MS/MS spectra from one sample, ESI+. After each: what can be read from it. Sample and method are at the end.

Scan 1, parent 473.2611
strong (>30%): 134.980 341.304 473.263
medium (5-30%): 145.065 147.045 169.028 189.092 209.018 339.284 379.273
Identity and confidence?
[M+Na]+ of C22H43O7P; a weak lead is CCCCCCCCC=CCCCCCCCC(=O)OCC(O)COP(=O)(O)OC or something close to it. A better scan would help confirm this. Confidence 0.50. tR 10.3 min.
Candidates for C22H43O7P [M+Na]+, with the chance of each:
  50% CCCCCCCCC=CCCCCCCCC(=O)OCC(O)COP(=O)(O)OC
  5% CCCCCCCCC=CCCCCCCCC(=O)OC(CO)COP(=O)(O)OC
  3% (2-methoxy-3-phosphonooxypropyl) (Z)-octadec-9-enoate, CCCCCCCCC=CCCCCCCCC(=O)OCC(COP(=O)(O)O)OC
  42% not listed
Peak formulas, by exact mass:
  473.263 C22H43NaO7P+ precursor
  341.304 C21H41O3+
  339.284 C19H40NaO3+
  209.018 C4H11NaO6P+
  145.065 C10H9O+
  134.980 CH5NaO4P+

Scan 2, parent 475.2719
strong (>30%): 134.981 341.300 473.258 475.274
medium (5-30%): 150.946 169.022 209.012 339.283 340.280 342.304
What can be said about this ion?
No annotation. tR 10.3 min.

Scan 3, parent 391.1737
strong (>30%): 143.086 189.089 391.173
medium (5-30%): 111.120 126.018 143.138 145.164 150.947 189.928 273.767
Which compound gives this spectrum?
Tentative composition C21H27O7+. tR 10.3 min.

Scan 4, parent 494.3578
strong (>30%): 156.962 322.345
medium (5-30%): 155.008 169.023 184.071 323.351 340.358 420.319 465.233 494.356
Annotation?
Tentative composition C25H53NO6P+. tR 10.4 min.

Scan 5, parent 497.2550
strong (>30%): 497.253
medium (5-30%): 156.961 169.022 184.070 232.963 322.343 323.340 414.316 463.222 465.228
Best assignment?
Mass differences fit CH4O to 465.228. Small ions: 169.022 C6H5N2O4+. tR 10.5 min.

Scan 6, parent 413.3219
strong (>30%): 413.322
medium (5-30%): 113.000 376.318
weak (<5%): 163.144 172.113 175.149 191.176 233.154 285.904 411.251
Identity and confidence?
Not annotated. tR 10.7 min.

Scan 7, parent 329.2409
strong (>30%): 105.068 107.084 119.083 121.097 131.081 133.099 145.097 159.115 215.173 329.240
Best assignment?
Not annotated. tR 10.9 min.

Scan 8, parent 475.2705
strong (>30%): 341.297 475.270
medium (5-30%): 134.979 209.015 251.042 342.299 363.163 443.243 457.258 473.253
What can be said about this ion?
Mass differences fit H2O to 457.258, CH4O to 443.243. tR 10.9 min.

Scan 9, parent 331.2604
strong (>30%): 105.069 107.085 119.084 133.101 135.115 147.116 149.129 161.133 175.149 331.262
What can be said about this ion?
Probably FA 22:5, C22H34O2, as [M+H]+. A better scan would help confirm this. Confidence 0.82. tR 11.1 min.
Peak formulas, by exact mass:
  331.262 C22H35O2+ precursor
  175.149 C13H19+
  161.133 C12H17+
  147.116 C11H15+
  135.115 C10H15+
  133.101 C10H13+
  119.084 C9H11+
  107.085 C8H11+
  105.069 C8H9+

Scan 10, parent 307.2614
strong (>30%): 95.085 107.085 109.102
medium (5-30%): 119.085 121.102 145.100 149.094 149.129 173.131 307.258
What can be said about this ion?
Likely formula C20H34O2 ([M+H]+, ion C20H35O2+). A better scan would help confirm this. Confidence 0.77. tR 11.3 min.
Peak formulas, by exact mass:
  145.100 C11H13+
  121.102 C9H13+
  119.085 C9H11+
  109.102 C8H13+
  107.085 C8H11+
  95.085 C7H11+

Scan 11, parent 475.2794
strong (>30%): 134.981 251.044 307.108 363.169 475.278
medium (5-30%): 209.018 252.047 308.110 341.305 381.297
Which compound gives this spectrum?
Tentative composition C22H45NaO7P+. A better scan would help confirm this. tR 11.5 min.

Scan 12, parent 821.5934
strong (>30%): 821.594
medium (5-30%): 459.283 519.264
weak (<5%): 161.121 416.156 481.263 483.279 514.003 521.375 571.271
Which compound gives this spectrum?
Tentative composition C46H87NaO8P+. This ion alone may not settle the call. tR 11.5 min.

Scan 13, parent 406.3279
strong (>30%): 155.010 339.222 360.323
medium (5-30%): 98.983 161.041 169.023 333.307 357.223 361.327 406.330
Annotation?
Mass differences fit CH2O2 to 360.323. Small ions: 169.023 C6H5N2O4+. tR 11.6 min.

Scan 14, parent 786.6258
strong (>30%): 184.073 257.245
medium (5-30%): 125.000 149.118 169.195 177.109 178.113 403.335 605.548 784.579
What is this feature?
Small ions: 169.195 C12H25+. tR 12.0 min.

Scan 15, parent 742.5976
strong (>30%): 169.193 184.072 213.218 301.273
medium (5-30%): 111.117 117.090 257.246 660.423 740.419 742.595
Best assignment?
Small ions: 169.193 C12H25+, 111.117 C8H15+. tR 12.2 min.

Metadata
Organism or sample type: Homo sapiens
Instrument: maXis
Material: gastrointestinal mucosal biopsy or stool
Method: aqueous extract, maXis
Dataset: Human dataset
